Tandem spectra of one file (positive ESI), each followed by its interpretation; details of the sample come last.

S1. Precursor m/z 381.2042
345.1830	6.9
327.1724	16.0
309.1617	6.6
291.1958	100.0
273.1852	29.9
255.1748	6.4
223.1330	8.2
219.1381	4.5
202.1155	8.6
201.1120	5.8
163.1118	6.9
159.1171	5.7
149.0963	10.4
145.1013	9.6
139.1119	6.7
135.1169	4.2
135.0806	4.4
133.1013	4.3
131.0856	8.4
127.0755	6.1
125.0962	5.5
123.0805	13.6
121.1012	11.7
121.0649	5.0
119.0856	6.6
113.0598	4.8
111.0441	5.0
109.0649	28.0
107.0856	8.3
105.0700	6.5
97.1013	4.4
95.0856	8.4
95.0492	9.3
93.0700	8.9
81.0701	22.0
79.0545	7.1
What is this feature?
Candidate ion formulas, none certain: C22H30NaO4+ 0.09. Mass differences fit 3 H2O to 327.1724. Small ions: 163.1118 C11H15O+, 159.1171 C12H15+, 149.0963 C10H13O+, 145.1013 C11H13+, 139.1119 C9H15O+, 131.0856 C10H11+, 127.0755 C7H11O2+, 125.0962 C8H13O+, 123.0805 C8H11O+, 121.1012 C9H13+, 121.0649 C8H9O+, 119.0856 C9H11+, 111.0441 C6H7O2+, 109.0649 C7H9O+, 107.0856 C8H11+, 105.0700 C8H9+, 95.0856 C7H11+, 95.0492 C6H7O+, 93.0700 C7H9+, 81.0701 C6H9+, 79.0545 C6H7+. Retention time: 6.8 min.

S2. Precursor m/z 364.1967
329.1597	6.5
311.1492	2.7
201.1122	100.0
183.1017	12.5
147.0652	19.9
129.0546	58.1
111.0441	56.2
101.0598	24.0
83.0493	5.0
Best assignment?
[M+NH4]+ of C16H26O8; a weak lead is 6-[4-(5-carboxypentanoyloxy)butoxy]-6-oxohexanoic acid, O=C(O)CCCCC(=O)OCCCCOC(=O)CCCCC(=O)O or something close to it. Class: Carboxylic acids and derivatives. (p = 0.51). Retention time: 6.7 min.
Ranked candidates for C16H26O8 [M+NH4]+: 6-[4-(5-carboxypentanoyloxy)butoxy]-6-oxohexanoic acid, O=C(O)CCCCC(=O)OCCCCOC(=O)CCCCC(=O)O (41%); 6-[3-(5-carboxypentanoyloxy)butoxy]-6-oxohexanoic acid, CC(CCOC(=O)CCCCC(=O)O)OC(=O)CCCCC(=O)O (15%); none of these (44%)
Peaks: 83.0493 C5H7O+; 101.0598 C5H9O2+; 111.0441 C6H7O2+; 129.0546 C6H9O3+; 147.0652 C6H11O4+; 183.1017 C10H15O3+; 201.1122 C10H17O4+; 329.1597 C16H25O7+

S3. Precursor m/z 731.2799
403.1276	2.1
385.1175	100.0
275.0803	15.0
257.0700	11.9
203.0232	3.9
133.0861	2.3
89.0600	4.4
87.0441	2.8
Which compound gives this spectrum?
Candidate ion formulas, none certain: C35H49NaO13P+ 0.15. Retention time: 6.7 min.

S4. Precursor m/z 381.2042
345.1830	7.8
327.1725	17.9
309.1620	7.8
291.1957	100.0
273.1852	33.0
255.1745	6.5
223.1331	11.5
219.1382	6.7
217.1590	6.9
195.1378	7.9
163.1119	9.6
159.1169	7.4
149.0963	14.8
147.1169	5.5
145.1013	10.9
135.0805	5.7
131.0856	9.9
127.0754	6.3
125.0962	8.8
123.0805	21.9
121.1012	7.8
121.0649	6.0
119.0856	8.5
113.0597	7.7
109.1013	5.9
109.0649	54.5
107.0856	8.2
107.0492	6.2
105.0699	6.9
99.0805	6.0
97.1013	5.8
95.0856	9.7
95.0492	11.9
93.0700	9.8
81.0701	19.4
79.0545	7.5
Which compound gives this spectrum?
Tentative composition C19H34KO5+. Another ion of the same compound would help confirm this. (p = 0.83). Retention time: 6.4 min.
Peaks: 79.0545 C6H7+; 81.0701 C6H9+; 93.0700 C7H9+; 95.0492 C6H7O+; 95.0856 C7H11+; 97.1013 C7H13+; 99.0805 C6H11O+; 105.0699 C8H9+; 107.0492 C7H7O+; 107.0856 C8H11+; 109.0649 C7H9O+; 109.1013 C8H13+; 113.0597 C6H9O2+; 119.0856 C9H11+; 121.0649 C8H9O+; 121.1012 C9H13+; 123.0805 C8H11O+; 125.0962 C8H13O+; 127.0754 C7H11O2+; 131.0856 C10H11+; 135.0805 C9H11O+; 145.1013 C11H13+; 147.1169 C11H15+; 149.0963 C10H13O+; 159.1169 C12H15+; 163.1119 C11H15O+; 195.1378 C12H19O2+; 223.1331 C13H19O3+; 255.1745 C18H23O+; 273.1852 C18H25O2+; 291.1957 C18H27O3+; 309.1620 C19H26KO+; 327.1725 C19H28KO2+; 345.1830 C19H30KO3+

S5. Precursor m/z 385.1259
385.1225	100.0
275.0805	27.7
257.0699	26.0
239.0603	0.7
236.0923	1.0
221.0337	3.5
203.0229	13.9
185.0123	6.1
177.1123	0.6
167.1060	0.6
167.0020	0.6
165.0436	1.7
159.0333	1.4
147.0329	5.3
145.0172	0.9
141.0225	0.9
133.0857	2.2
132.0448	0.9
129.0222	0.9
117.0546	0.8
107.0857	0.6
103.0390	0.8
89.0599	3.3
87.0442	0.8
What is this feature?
Small ions: 89.0599 C4H9O2+. Retention time: 6.6 min.

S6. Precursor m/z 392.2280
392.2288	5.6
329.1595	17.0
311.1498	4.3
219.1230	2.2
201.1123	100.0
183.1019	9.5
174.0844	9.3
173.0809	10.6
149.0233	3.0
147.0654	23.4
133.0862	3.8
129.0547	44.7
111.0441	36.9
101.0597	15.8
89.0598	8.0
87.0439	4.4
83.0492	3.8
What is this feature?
[M+NH4]+ of C18H30O8; a weak lead is 6-[6-(5-carboxypentanoyloxy)hexoxy]-6-oxohexanoic acid, O=C(O)CCCCC(=O)OCCCCCCOC(=O)CCCCC(=O)O or something close to it. Class: Carboxylic acids and derivatives. (p = 0.52). Retention time: 6.6 min.
Ranked candidates for C18H30O8 [M+NH4]+: 6-[6-(5-carboxypentanoyloxy)hexoxy]-6-oxohexanoic acid, O=C(O)CCCCC(=O)OCCCCCCOC(=O)CCCCC(=O)O (11%); CCOC(=O)CCCCC(=O)OCCCCOC(=O)CCCCC(=O)O (in silico) (5%); none of these (84%)
Peaks: 87.0439 C4H7O2+; 89.0598 C4H9O2+; 101.0597 C5H9O2+; 111.0441 C6H7O2+; 129.0547 C6H9O3+; 147.0654 C6H11O4+; 173.0809 C8H13O4+; 183.1019 C10H15O3+; 201.1123 C10H17O4+; 311.1498 C16H23O6+; 329.1595 C16H25O7+; 392.2288 C18H34NO8+ precursor

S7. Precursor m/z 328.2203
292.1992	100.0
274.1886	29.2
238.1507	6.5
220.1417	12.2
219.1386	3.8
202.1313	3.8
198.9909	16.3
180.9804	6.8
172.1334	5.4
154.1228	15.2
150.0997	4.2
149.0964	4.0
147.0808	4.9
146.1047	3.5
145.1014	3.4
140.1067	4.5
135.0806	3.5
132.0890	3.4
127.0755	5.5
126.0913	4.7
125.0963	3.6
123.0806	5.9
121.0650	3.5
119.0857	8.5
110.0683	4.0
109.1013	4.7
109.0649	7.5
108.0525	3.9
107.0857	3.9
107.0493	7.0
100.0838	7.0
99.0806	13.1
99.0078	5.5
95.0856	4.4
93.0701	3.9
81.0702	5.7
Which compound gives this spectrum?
Tentative composition C18H31O5+. What was isolated is the M+1 isotope of that ion. Retention time: 6.8 min.

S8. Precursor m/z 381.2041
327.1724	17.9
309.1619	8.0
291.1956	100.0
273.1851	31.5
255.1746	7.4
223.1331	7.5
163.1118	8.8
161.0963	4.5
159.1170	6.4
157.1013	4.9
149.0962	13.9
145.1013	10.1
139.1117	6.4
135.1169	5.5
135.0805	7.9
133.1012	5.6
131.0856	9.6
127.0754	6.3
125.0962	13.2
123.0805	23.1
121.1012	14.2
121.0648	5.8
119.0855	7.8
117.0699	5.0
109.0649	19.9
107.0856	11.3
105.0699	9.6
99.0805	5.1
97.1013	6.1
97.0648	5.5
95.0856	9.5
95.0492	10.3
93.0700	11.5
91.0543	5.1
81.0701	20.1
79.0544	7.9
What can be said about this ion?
Candidate ion formulas, none certain: C22H30NaO4+ 0.11. Mass differences fit 3 H2O to 327.1724. Small ions: 163.1118 C11H15O+, 159.1170 C12H15+, 149.0962 C10H13O+, 145.1013 C11H13+, 139.1117 C9H15O+, 135.1169 C10H15+, 135.0805 C9H11O+, 131.0856 C10H11+, 127.0754 C7H11O2+, 125.0962 C8H13O+, 123.0805 C8H11O+, 121.1012 C9H13+, 121.0648 C8H9O+, 119.0855 C9H11+, 117.0699 C9H9+, 109.0649 C7H9O+, 107.0856 C8H11+, 105.0699 C8H9+, 99.0805 C6H11O+, 97.1013 C7H13+, 97.0648 C6H9O+, 95.0856 C7H11+, 95.0492 C6H7O+, 93.0700 C7H9+, 91.0543 C7H7+, 81.0701 C6H9+, 79.0544 C6H7+. Retention time: 6.5 min.

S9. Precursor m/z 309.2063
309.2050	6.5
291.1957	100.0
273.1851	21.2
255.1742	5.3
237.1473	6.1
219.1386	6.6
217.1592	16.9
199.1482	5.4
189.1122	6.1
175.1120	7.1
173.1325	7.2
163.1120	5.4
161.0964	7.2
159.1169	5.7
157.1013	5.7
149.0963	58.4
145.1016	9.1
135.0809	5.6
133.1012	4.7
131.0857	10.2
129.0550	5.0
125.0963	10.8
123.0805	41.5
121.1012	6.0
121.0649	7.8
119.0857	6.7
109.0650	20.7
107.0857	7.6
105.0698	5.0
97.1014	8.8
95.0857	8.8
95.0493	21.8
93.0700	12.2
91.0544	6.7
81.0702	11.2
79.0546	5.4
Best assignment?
[M+H]+ of C18H28O4; a weak lead is 16-B1-PhytoP (LMFA02030004), CCC(O)C=CC1=C(CCCCCCCC(=O)O)C(=O)CC1 or something close to it. (p = 0.52). Retention time: 6.7 min.
Peaks: 79.0546 C6H7+; 81.0702 C6H9+; 91.0544 C7H7+; 93.0700 C7H9+; 95.0493 C6H7O+; 95.0857 C7H11+; 97.1014 C7H13+; 105.0698 C8H9+; 107.0857 C8H11+; 109.0650 C7H9O+; 119.0857 C9H11+; 121.0649 C8H9O+; 121.1012 C9H13+; 123.0805 C8H11O+; 125.0963 C8H13O+; 129.0550 C6H9O3+; 131.0857 C10H11+; 135.0809 C9H11O+; 145.1016 C11H13+; 149.0963 C10H13O+; 157.1013 C12H13+; 159.1169 C12H15+; 161.0964 C11H13O+; 163.1120 C11H15O+; 173.1325 C13H17+; 175.1120 C12H15O+; 189.1122 C9H17O4+; 199.1482 C15H19+; 217.1592 C15H21O+; 219.1386 C14H19O2+; 255.1742 C18H23O+; 273.1851 C18H25O2+; 291.1957 C18H27O3+; 309.2050 C18H29O4+ precursor

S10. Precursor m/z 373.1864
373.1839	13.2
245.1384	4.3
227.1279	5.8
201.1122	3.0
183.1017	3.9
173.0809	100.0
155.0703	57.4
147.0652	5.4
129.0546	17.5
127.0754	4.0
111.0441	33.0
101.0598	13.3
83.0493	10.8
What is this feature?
C18H29O8+; most likely C18H28O8 as [M+H]+. No structure assigned. (p = 0.87). Retention time: 6.7 min.
Ranked candidates for C18H28O8 [M+H]+: O=C1CCCCC(=O)OCCOC(=O)CCCCC(=O)OCCCCO1 (in silico) (12%); O=C1CCCCC(=O)OCCCCOC(=O)CCC(=O)OCCCCO1 (in silico) (3%); none of these (85%)
Peaks: 83.0493 C5H7O+; 101.0598 C5H9O2+; 111.0441 C6H7O2+; 127.0754 C7H11O2+; 129.0546 C6H9O3+; 147.0652 C6H11O4+; 155.0703 C8H11O3+; 173.0809 C8H13O4+; 227.1279 C12H19O4+; 245.1384 C12H21O5+; 373.1839 C18H29O8+ precursor

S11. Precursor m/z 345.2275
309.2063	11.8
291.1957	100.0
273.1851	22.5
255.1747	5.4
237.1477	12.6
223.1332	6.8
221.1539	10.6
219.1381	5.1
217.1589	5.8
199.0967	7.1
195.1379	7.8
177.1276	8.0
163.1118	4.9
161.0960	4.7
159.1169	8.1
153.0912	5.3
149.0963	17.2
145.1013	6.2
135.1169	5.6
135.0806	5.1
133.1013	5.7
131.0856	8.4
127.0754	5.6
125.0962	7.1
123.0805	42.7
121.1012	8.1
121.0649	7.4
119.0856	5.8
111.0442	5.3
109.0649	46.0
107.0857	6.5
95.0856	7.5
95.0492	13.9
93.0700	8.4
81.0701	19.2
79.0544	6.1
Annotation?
[M+H]+ of C18H32O6; a weak lead is delta14-9-PhytoF, CCC(O)C=CC(O)C1CC(O)C(CCCCCCCC(=O)O)O1 or something close to it. (p = 0.50). Retention time: 6.6 min.
Ranked candidates for C18H32O6 [M+H]+: delta14-9-PhytoF, CCC(O)C=CC(O)C1CC(O)C(CCCCCCCC(=O)O)O1 (8%); FA 18:2+4O, CCC(O)C1CC(O)C(C=CC(O)CCCCCCCC(=O)O)O1 (5%); delta14-10-PhytoF, CCC(O)C=CC1OC(C(O)CCCCCCCC(=O)O)CC1O (4%); none of these (83%)
Peaks: 79.0544 C6H7+; 81.0701 C6H9+; 93.0700 C7H9+; 95.0492 C6H7O+; 95.0856 C7H11+; 107.0857 C8H11+; 109.0649 C7H9O+; 111.0442 C6H7O2+; 119.0856 C9H11+; 121.0649 C8H9O+; 121.1012 C9H13+; 123.0805 C8H11O+; 125.0962 C8H13O+; 127.0754 C7H11O2+; 131.0856 C10H11+; 135.0806 C9H11O+; 135.1169 C10H15+; 145.1013 C11H13+; 149.0963 C10H13O+; 153.0912 C9H13O2+; 159.1169 C12H15+; 161.0960 C11H13O+; 163.1118 C11H15O+; 177.1276 C12H17O+; 195.1379 C12H19O2+; 199.0967 C10H15O4+; 217.1589 C15H21O+; 255.1747 C18H23O+; 273.1851 C18H25O2+; 291.1957 C18H27O3+; 309.2063 C18H29O4+

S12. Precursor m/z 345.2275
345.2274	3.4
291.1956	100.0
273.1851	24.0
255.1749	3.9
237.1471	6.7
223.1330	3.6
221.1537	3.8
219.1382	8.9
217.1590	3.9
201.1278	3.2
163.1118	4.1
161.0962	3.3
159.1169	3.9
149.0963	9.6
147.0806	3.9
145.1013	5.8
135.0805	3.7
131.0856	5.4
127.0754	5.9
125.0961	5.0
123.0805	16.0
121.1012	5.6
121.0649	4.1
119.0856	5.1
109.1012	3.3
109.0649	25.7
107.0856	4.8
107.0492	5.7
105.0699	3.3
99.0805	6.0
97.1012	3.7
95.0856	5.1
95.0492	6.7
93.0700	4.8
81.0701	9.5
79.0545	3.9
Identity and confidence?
[M+H]+ of C18H32O6; a weak lead is delta14-9-PhytoF, CCC(O)C=CC(O)C1CC(O)C(CCCCCCCC(=O)O)O1 or something close to it. (p = 0.51). Retention time: 6.5 min.
Ranked candidates for C18H32O6 [M+H]+: delta14-9-PhytoF, CCC(O)C=CC(O)C1CC(O)C(CCCCCCCC(=O)O)O1 (8%); FA 18:2+4O, CCC(O)C1CC(O)C(C=CC(O)CCCCCCCC(=O)O)O1 (5%); delta14-10-PhytoF, CCC(O)C=CC1OC(C(O)CCCCCCCC(=O)O)CC1O (4%); none of these (83%)
Peaks: 81.0701 C6H9+; 93.0700 C7H9+; 95.0492 C6H7O+; 95.0856 C7H11+; 99.0805 C6H11O+; 107.0492 C7H7O+; 107.0856 C8H11+; 109.0649 C7H9O+; 119.0856 C9H11+; 121.0649 C8H9O+; 121.1012 C9H13+; 123.0805 C8H11O+; 125.0961 C8H13O+; 127.0754 C7H11O2+; 131.0856 C10H11+; 145.1013 C11H13+; 149.0963 C10H13O+; 163.1118 C11H15O+; 273.1851 C18H25O2+; 291.1956 C18H27O3+; 345.2274 C18H33O6+ precursor

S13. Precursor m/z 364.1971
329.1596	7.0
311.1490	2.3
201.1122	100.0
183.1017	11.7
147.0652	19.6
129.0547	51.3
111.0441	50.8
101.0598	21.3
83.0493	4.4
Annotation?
[M+NH4]+ of C16H26O8; a weak lead is 6-[4-(5-carboxypentanoyloxy)butoxy]-6-oxohexanoic acid, O=C(O)CCCCC(=O)OCCCCOC(=O)CCCCC(=O)O or something close to it. Class: Carboxylic acids and derivatives. (p = 0.51). Retention time: 6.8 min.
Ranked candidates for C16H26O8 [M+NH4]+: 6-[4-(5-carboxypentanoyloxy)butoxy]-6-oxohexanoic acid, O=C(O)CCCCC(=O)OCCCCOC(=O)CCCCC(=O)O (41%); 6-[3-(5-carboxypentanoyloxy)butoxy]-6-oxohexanoic acid, CC(CCOC(=O)CCCCC(=O)O)OC(=O)CCCCC(=O)O (15%); none of these (44%)
Peaks: 83.0493 C5H7O+; 101.0598 C5H9O2+; 111.0441 C6H7O2+; 129.0547 C6H9O3+; 147.0652 C6H11O4+; 183.1017 C10H15O3+; 201.1122 C10H17O4+; 329.1596 C16H25O7+

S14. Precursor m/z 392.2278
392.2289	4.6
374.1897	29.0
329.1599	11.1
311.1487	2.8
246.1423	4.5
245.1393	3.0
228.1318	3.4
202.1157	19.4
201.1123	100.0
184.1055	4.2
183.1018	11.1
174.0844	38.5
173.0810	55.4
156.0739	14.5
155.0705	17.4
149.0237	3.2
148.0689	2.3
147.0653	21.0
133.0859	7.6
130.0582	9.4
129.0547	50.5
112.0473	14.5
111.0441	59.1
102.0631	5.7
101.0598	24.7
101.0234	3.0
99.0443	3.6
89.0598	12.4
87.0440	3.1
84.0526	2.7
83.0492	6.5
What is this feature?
C18H34NO8+; most likely C18H30O8 as [M+NH4]+. No structure assigned. (p = 0.80). Retention time: 6.7 min.
Peaks: 83.0492 C5H7O+; 89.0598 C4H9O2+; 101.0598 C5H9O2+; 111.0441 C6H7O2+; 129.0547 C6H9O3+; 147.0653 C6H11O4+; 155.0705 C8H11O3+; 173.0810 C8H13O4+; 183.1018 C10H15O3+; 201.1123 C10H17O4+; 329.1599 C16H25O7+; 392.2289 C18H34NO8+ precursor

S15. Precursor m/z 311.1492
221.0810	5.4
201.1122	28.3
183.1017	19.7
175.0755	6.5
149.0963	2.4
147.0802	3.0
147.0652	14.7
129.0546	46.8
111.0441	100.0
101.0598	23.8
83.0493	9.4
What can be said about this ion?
C16H23O6+; most likely C16H22O6 as [M+H]+. No structure assigned. A better scan would help confirm this. (p = 0.91). Retention time: 6.6 min.
Peaks: 83.0493 C5H7O+; 101.0598 C5H9O2+; 111.0441 C6H7O2+; 129.0546 C6H9O3+; 147.0652 C6H11O4+; 175.0755 C11H11O2+; 183.1017 C10H15O3+; 201.1122 C10H17O4+; 221.0810 C12H13O4+

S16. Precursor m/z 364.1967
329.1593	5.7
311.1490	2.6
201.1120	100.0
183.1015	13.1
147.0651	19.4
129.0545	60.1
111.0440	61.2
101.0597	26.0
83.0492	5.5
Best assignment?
[M+NH4]+ of C16H26O8; a weak lead is 6-[4-(5-carboxypentanoyloxy)butoxy]-6-oxohexanoic acid, O=C(O)CCCCC(=O)OCCCCOC(=O)CCCCC(=O)O or something close to it. Class: Carboxylic acids and derivatives. (p = 0.51). Retention time: 6.6 min.
Ranked candidates for C16H26O8 [M+NH4]+: 6-[4-(5-carboxypentanoyloxy)butoxy]-6-oxohexanoic acid, O=C(O)CCCCC(=O)OCCCCOC(=O)CCCCC(=O)O (41%); 6-[3-(5-carboxypentanoyloxy)butoxy]-6-oxohexanoic acid, CC(CCOC(=O)CCCCC(=O)O)OC(=O)CCCCC(=O)O (15%); none of these (44%)
Peaks: 83.0492 C5H7O+; 101.0597 C5H9O2+; 111.0440 C6H7O2+; 129.0545 C6H9O3+; 147.0651 C6H11O4+; 183.1015 C10H15O3+; 201.1120 C10H17O4+; 329.1593 C16H25O7+

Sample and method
Source given for the study: environmental samples
Acquired on: Q Exactive
Study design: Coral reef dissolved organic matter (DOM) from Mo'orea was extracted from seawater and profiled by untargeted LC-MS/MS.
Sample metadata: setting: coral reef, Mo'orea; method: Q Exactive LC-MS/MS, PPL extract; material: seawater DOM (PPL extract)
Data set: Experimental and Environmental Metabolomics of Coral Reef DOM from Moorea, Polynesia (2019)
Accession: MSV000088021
